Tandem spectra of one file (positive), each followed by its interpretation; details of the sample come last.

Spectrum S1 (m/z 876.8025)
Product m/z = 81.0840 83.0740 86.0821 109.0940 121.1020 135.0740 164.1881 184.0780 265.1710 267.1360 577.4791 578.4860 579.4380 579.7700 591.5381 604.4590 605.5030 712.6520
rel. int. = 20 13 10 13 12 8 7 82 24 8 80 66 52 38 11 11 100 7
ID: Tentative composition C55H106NO6+. It comes off at 55.4 min.

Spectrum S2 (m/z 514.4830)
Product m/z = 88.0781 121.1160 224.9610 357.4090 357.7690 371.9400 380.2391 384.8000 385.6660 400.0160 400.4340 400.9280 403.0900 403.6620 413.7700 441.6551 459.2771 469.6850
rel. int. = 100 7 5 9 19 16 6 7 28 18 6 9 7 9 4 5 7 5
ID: Tentative composition C31H64NO4+. This scan alone may not settle the call. Much of the strong signal is not assigned to this ion. It comes off at 55.4 min.

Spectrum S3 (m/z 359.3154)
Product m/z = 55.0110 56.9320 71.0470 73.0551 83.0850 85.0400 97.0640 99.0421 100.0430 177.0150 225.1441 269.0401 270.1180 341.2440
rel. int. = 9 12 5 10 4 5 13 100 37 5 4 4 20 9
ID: Tentative composition C21H43O4+. Much of the strong signal is not assigned to this ion. It comes off at 55.4 min.

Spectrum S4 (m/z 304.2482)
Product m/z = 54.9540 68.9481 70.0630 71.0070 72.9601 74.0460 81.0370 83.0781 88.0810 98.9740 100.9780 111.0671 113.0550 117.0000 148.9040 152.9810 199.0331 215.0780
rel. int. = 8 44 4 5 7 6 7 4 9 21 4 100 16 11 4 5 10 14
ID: Tentative composition C16H34NO4+. It comes off at 55.4 min.

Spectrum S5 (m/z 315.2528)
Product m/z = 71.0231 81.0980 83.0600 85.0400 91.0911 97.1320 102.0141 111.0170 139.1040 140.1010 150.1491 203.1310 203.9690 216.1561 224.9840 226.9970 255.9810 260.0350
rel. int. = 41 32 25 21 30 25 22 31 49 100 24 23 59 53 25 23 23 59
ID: Tentative composition C18H35O4+. This scan alone may not settle the call. Much of the strong signal is not assigned to this ion. It comes off at 55.4 min.

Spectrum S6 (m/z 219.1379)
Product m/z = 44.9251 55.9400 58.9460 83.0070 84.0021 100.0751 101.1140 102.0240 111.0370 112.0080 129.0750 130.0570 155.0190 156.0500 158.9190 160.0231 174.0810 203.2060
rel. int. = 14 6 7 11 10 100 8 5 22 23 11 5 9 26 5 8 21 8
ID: Tentative composition C14H19O2+. This scan alone may not settle the call. Much of the strong signal is not assigned to this ion. It comes off at 55.4 min.

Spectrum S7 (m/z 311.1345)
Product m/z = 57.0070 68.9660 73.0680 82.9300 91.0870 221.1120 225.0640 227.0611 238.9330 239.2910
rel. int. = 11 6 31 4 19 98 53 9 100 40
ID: Likely siloxane background ion. This scan alone may not settle the call. (p = 0.93). It comes off at 55.4 min.

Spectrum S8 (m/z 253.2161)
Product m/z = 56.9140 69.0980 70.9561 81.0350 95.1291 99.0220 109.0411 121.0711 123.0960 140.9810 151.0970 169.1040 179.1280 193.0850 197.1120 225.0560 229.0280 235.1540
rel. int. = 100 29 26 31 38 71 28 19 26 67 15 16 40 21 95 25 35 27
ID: Tentative composition C16H29O2+. Much of the strong signal is not assigned to this ion. It comes off at 55.4 min.

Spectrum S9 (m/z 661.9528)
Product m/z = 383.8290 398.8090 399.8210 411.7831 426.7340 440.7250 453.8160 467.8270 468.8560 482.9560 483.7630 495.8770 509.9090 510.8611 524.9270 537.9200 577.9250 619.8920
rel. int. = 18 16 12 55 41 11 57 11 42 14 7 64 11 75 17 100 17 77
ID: Likely inorganic or metal-containing ion. (p = 0.65). It comes off at 55.4 min.

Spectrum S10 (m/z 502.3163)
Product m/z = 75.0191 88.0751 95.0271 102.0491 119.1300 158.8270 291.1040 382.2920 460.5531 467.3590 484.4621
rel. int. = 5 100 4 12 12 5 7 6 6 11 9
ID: Tentative composition C29H44NO6+. (p = 0.54). It comes off at 55.4 min.
Peak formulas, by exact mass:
  88.0751 C4H10NO+

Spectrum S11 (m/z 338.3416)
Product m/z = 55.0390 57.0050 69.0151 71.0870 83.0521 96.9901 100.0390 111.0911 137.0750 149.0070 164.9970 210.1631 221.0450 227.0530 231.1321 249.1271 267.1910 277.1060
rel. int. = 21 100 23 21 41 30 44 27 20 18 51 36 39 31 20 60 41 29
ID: Formula: undetermined. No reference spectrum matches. It comes off at 55.4 min.

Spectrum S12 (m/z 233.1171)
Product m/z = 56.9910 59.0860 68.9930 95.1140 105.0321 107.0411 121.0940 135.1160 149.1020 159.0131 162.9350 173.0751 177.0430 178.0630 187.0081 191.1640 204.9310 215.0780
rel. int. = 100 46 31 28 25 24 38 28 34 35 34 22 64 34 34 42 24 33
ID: Formula: undetermined. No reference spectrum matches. It comes off at 55.4 min.

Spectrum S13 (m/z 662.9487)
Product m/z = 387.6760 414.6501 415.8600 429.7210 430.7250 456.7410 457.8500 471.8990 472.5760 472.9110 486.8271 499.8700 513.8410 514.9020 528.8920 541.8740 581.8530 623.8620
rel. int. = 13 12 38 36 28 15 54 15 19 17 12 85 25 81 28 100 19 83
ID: Likely inorganic or metal-containing ion. (p = 0.65). It comes off at 55.4 min.

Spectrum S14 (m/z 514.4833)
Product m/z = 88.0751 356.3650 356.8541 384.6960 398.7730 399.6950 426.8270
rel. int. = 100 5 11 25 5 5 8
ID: Tentative composition C31H64NO4+. (p = 0.59). It comes off at 55.4 min.
Peak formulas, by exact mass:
  88.0751 C4H10NO+

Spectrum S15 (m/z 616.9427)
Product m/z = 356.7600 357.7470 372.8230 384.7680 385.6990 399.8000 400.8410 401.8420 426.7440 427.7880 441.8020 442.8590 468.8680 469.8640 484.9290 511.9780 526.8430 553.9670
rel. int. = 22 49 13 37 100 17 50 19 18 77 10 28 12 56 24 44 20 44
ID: Likely inorganic or metal-containing ion. (p = 0.65). It comes off at 55.4 min.

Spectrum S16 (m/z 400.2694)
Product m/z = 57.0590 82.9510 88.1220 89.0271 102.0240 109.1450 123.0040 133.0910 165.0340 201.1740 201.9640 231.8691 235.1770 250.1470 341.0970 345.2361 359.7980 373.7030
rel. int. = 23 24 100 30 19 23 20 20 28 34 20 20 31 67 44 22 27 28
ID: Tentative composition C21H38NO6+. Much of the strong signal is not assigned to this ion. It comes off at 55.4 min.

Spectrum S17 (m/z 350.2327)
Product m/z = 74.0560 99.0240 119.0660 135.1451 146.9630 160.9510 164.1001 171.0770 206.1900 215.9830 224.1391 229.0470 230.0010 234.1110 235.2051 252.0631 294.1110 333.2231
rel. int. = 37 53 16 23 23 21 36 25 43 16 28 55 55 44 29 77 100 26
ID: Tentative composition C20H32NO4+. Much of the strong signal is not assigned to this ion. It comes off at 55.4 min.

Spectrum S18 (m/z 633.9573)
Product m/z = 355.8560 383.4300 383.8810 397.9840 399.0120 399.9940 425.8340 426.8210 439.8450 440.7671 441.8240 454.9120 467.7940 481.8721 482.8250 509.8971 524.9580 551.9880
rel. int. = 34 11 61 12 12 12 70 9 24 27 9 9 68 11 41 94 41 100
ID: Likely inorganic or metal-containing ion. (p = 0.65). It comes off at 55.4 min.

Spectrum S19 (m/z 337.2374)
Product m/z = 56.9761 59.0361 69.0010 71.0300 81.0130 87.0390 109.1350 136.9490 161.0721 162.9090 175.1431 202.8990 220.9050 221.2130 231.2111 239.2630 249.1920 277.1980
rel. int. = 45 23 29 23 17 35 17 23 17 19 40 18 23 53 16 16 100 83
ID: Tentative composition C20H33O4+. Much of the strong signal is not assigned to this ion. It comes off at 55.4 min.

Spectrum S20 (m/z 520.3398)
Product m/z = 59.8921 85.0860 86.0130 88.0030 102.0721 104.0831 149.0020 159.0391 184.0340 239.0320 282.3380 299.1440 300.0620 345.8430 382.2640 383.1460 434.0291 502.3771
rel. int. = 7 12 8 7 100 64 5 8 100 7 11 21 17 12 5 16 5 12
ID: The ion is C26H51NO7P+. This scan alone may not settle the call. Much of the strong signal is not assigned to this ion. It comes off at 55.4 min.

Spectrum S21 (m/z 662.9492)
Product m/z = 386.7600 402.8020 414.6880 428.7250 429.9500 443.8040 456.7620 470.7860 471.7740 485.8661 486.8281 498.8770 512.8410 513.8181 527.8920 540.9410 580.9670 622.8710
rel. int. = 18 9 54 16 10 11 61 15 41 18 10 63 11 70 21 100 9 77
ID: Likely inorganic or metal-containing ion. (p = 0.65). It comes off at 55.4 min.

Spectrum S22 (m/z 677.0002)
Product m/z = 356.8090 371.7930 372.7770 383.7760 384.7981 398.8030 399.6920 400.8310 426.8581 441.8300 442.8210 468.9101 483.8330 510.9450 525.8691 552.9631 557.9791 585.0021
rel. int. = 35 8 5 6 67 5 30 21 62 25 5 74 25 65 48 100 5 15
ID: Likely inorganic or metal-containing ion. (p = 0.65). It comes off at 55.4 min.

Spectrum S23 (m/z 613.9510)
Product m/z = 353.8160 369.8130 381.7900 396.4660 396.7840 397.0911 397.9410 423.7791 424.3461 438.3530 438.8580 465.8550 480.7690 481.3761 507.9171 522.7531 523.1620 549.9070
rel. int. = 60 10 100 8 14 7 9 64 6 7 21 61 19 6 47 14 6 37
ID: Likely inorganic or metal-containing ion. (p = 0.65). It comes off at 55.4 min.

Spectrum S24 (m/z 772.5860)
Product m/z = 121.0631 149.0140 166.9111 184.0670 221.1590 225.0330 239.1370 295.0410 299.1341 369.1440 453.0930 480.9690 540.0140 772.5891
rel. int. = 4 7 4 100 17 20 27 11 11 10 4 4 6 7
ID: Tentative composition C43H83NO8P+. Much of the strong signal is not assigned to this ion. It comes off at 55.4 min.

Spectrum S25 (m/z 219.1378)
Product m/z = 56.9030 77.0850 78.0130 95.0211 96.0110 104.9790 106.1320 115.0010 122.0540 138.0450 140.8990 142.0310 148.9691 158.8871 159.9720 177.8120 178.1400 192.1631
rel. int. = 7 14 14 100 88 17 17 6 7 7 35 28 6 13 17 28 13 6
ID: Tentative composition C14H19O2+. This scan alone may not settle the call. Much of the strong signal is not assigned to this ion. It comes off at 55.4 min.

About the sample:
Species: Homo sapiens
Acquired on: Orbitrap Eclipse
Study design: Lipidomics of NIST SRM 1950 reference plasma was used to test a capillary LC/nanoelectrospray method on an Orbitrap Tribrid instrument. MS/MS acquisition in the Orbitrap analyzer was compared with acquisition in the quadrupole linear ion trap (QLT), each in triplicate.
Method: MS/MS in quadrupole linear ion trap
Material: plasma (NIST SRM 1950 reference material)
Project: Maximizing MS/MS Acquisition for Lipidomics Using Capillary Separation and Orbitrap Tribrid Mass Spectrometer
